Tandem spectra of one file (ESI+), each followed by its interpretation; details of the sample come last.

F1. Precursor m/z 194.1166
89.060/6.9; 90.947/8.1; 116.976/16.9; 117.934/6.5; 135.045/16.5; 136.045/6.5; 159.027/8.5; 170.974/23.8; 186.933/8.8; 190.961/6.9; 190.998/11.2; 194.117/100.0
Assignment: Best ion formula, uncertain: C11H16NO2+. This spectrum alone may not be enough to confirm it. Retention time: 71 s.

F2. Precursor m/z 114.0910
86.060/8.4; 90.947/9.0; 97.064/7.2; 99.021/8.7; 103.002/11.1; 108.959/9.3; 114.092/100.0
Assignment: Likely formula C6H11NO ([M+H]+, ion C6H12NO+). Retention time: 83 s.

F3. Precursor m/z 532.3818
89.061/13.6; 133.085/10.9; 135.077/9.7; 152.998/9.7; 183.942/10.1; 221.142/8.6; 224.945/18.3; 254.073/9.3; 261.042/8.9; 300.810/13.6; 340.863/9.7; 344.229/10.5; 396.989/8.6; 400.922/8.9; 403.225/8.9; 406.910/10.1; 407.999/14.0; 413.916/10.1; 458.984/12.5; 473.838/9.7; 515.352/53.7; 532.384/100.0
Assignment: Ion formula C28H54NO8+; adduct and structure open. This scan alone may not settle the call. Retention time: 403 s.

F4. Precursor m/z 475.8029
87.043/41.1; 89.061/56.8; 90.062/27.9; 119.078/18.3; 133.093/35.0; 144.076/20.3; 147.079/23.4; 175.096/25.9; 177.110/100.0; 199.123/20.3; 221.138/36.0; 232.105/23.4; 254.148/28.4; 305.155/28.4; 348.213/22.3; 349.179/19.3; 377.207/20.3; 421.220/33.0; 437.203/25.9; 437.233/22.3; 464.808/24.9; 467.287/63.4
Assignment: Small ions: 89.061 C4H9O2+, 87.043 C4H7O2+. Often a marker: 89.061 (polyethylene glycol unit); isomers are possible. Retention time: 412 s.

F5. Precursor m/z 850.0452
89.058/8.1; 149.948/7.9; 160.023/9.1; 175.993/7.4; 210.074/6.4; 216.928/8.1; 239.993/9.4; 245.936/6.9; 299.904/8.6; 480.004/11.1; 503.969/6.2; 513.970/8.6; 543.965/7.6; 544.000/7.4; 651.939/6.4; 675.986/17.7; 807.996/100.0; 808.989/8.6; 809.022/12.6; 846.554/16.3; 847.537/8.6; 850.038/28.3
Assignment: Neutral losses: C3H6 to 807.996. Small ions: 89.058 C4H9O2+. Retention time: 441 s.

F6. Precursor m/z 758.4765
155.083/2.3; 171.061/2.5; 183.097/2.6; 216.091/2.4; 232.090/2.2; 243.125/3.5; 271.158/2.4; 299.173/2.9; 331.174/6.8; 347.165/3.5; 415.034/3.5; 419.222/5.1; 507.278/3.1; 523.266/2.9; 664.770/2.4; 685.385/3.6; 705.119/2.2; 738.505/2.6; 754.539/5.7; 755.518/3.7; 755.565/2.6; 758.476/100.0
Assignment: No annotation. Retention time: 468 s.

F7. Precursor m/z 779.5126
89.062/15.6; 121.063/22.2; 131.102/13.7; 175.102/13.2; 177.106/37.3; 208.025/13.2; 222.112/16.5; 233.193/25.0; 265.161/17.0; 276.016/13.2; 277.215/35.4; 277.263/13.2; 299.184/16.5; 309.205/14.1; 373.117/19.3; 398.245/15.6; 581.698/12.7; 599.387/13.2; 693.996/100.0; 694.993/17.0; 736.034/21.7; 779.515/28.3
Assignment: Best ion formula, uncertain: C40H75O14+. Another ion of the same compound would help confirm this. Much of the strong signal is not assigned to this ion. Retention time: 472 s.

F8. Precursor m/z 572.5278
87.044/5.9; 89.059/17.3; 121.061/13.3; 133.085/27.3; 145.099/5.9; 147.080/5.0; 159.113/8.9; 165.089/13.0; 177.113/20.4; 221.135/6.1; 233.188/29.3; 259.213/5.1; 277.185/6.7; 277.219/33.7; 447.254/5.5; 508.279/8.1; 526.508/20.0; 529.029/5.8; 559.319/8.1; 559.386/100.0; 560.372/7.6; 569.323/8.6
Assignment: Small ions: 89.059 C4H9O2+, 87.044 C4H7O2+. Often a marker: 89.059 (polyethylene glycol unit); isomers are possible. Retention time: 479 s.

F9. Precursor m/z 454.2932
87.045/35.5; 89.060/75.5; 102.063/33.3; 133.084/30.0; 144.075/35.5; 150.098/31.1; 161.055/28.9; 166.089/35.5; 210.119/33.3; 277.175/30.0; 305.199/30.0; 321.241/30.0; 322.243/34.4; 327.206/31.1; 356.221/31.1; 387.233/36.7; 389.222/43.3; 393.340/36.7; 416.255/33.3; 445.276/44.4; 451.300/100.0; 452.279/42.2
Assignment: Small ions: 144.075 C5H10N3O2+, 89.060 C4H9O2+, 87.045 C4H7O2+. Often a marker: 89.060 (polyethylene glycol unit); isomers are possible. Retention time: 480 s.

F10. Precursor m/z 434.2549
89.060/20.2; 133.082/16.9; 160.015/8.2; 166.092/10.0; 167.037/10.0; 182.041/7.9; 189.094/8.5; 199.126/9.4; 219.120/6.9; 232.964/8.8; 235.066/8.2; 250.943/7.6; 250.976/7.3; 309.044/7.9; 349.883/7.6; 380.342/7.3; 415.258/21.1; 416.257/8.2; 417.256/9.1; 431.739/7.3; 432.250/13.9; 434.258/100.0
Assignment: Small ions: 89.060 C4H9O2+. Often a marker: 89.060 (polyethylene glycol unit); isomers are possible. Retention time: 526 s.

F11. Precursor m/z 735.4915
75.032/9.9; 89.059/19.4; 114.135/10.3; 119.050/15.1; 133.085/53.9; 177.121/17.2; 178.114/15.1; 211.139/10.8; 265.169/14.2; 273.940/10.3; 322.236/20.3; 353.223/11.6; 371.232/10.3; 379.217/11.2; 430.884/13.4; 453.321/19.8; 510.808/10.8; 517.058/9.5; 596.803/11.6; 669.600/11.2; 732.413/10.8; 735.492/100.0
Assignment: Best ion formula, uncertain: C38H71O13+. Another ion of the same compound would help confirm this. Retention time: 570 s.

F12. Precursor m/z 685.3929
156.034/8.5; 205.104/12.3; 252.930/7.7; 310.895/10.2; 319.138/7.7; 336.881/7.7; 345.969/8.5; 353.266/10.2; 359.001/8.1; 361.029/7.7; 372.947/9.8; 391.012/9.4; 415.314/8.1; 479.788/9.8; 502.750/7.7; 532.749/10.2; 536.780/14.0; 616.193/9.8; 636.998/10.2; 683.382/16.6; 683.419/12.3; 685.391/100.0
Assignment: Ion formula C34H62KO11+; adduct and structure open. Another ion of the same compound would help confirm this. Retention time: 577 s.

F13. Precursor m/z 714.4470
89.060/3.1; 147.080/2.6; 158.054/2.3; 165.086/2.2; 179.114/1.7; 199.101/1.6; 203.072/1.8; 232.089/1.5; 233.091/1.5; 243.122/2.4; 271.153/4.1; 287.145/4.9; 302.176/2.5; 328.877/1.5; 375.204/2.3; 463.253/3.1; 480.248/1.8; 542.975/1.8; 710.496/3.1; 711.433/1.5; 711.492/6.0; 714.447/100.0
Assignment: Small ions: 89.060 C4H9O2+. Often a marker: 89.060 (polyethylene glycol unit); isomers are possible. Retention time: 606 s.

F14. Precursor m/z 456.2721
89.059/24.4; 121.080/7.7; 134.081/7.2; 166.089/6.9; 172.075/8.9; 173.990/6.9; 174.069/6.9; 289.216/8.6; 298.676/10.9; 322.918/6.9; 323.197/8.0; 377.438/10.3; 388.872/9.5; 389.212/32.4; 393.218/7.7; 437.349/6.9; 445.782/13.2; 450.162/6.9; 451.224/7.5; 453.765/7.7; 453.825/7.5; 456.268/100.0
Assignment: Small ions: 134.081 C5H12NO3+, 89.059 C4H9O2+. Often a marker: 89.059 (polyethylene glycol unit); isomers are possible. Retention time: 633 s.

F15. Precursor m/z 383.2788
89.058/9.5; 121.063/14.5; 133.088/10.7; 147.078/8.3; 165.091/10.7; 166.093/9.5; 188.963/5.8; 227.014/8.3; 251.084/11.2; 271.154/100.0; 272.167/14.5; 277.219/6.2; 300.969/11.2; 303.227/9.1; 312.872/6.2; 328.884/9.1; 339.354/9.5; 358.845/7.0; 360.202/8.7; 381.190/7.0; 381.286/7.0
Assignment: Likely formula C22H38O5 ([M+H]+, ion C22H39O5+). Retention time: 641 s.
Assigned peaks: 271.154 C14H23O5+; 121.063 C8H9O+

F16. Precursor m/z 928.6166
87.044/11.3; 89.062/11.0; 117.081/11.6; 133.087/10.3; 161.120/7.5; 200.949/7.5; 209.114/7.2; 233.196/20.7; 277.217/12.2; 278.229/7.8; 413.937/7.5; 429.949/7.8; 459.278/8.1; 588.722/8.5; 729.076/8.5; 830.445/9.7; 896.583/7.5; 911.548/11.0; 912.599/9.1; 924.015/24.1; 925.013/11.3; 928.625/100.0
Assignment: Neutral losses: CH4O to 896.583. Small ions: 87.044 C4H7O2+. Retention time: 650 s.

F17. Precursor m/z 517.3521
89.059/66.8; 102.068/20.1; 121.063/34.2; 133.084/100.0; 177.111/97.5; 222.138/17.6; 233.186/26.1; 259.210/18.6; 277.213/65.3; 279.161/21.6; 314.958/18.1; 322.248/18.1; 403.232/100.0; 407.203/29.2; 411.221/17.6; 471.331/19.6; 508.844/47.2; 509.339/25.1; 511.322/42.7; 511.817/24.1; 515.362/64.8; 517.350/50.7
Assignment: Best ion formula, uncertain: C28H51O8+. The selected precursor is its M+2 isotope peak. Retention time: 711 s.

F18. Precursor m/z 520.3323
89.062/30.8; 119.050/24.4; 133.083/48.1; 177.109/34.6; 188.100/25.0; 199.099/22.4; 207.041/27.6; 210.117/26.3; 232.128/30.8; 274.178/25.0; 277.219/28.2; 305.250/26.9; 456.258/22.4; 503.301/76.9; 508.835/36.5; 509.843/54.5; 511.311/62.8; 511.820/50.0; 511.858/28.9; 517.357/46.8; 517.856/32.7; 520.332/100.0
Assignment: Best ion formula, uncertain: C22H50NO12+. This scan alone may not settle the call. Much of the strong signal is not assigned to this ion. Retention time: 756 s.

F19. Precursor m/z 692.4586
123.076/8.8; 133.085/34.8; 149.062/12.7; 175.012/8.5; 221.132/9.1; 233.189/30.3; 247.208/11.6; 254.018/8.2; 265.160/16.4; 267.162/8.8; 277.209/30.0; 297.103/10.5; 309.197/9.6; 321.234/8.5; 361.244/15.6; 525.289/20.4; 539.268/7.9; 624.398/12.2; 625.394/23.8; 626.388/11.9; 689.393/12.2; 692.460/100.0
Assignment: Best ion formula, uncertain: C36H67O12+. The selected precursor is its M+1 isotope peak. Retention time: 779 s.

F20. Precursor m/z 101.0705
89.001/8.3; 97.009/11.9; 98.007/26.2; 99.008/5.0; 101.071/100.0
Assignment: Best ion formula, uncertain: C4H9N2O+. This scan alone may not settle the call. Retention time: 878 s.

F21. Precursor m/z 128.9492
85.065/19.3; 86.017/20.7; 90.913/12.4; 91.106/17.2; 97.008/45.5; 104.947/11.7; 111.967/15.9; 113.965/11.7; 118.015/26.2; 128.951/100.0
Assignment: Best ion formula, uncertain: C2H3Cl2O2+. This scan alone may not settle the call. Much of the strong signal is not assigned to this ion. Retention time: 896 s.

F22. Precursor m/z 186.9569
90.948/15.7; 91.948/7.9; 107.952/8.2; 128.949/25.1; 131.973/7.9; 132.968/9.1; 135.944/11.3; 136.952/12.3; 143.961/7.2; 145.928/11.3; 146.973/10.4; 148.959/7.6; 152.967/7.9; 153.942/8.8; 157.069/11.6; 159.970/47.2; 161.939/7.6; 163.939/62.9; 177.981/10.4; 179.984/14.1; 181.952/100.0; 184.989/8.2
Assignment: Likely inorganic or metal-containing ion. This scan alone may not settle the call. Retention time: 900 s.

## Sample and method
Mass spectrometer: maXis 4G
Study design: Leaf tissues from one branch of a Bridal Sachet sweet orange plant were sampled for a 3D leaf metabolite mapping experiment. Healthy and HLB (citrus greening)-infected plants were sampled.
Sample metadata: run type: blank
Title: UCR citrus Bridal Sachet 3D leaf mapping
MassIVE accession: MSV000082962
